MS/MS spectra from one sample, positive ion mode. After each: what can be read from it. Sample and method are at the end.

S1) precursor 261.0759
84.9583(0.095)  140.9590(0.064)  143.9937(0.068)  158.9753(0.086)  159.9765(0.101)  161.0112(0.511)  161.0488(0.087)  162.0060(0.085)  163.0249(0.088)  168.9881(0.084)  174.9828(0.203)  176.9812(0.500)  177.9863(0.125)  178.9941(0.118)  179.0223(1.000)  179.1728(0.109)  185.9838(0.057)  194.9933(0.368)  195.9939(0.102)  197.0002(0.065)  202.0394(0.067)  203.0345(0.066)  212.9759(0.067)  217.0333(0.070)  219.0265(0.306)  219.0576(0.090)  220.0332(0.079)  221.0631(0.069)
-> Likely metal adduct ion. RT 95 s.

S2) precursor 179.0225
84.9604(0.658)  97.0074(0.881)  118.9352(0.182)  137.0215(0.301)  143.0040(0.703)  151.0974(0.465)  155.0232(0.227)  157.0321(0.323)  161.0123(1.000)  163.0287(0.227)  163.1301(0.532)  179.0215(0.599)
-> Likely metal adduct ion. This scan alone may not settle the call. RT 97 s.

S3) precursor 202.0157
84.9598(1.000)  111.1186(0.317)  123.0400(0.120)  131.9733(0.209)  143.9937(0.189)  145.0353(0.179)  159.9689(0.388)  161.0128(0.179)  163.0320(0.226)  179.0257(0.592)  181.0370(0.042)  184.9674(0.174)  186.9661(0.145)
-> Precursor loses C3H6 to 159.9689. No formula scored well. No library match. RT 104 s.

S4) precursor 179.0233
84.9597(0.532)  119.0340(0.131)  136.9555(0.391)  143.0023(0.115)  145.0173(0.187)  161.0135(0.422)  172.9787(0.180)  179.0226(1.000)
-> Likely metal adduct ion. This scan alone may not settle the call. RT 98 s.

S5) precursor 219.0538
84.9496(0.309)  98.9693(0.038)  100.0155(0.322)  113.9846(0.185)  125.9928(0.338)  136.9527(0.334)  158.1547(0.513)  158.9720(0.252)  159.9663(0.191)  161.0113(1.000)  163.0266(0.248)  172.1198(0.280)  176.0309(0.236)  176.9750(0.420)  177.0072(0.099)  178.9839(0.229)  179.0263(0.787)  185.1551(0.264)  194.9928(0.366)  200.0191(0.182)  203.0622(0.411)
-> Probably not a sample metabolite as such: calcium adduct ion, CaC7H15O5+. This scan alone may not settle the call. RT 102 s.

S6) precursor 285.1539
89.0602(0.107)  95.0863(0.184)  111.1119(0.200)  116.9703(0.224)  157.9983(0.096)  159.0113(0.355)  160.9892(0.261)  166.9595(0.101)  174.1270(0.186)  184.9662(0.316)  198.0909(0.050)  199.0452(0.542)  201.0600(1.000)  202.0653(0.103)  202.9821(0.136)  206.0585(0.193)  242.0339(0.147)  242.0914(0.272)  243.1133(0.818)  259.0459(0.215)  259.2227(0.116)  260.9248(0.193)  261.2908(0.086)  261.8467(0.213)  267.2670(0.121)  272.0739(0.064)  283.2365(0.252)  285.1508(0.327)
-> Fragments with one fitting formula: 95.0863 C7H11+, 89.0602 C4H9O2+. No formula scored well. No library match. RT 104 s.

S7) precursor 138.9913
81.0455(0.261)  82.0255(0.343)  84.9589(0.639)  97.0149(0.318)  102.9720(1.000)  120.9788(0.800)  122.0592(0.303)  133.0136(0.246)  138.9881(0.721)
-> Likely inorganic or metal-containing ion. RT 102 s.

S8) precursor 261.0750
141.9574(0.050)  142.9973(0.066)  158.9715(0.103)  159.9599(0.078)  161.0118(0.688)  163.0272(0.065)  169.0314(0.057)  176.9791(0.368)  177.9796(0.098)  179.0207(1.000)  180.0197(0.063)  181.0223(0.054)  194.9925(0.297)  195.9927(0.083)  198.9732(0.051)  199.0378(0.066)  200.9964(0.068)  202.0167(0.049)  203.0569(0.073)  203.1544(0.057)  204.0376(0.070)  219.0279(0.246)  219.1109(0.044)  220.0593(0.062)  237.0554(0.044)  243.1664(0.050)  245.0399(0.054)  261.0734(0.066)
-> Likely metal adduct ion. RT 92 s.

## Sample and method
Instrument: maXis
Study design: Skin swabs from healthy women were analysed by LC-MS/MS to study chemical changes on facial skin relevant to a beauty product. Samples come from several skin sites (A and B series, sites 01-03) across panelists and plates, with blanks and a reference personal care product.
Sample metadata: run type: blank; method: C18 reverse phase, ESI positive, maXis
Title: Shiseido skin samples
Repository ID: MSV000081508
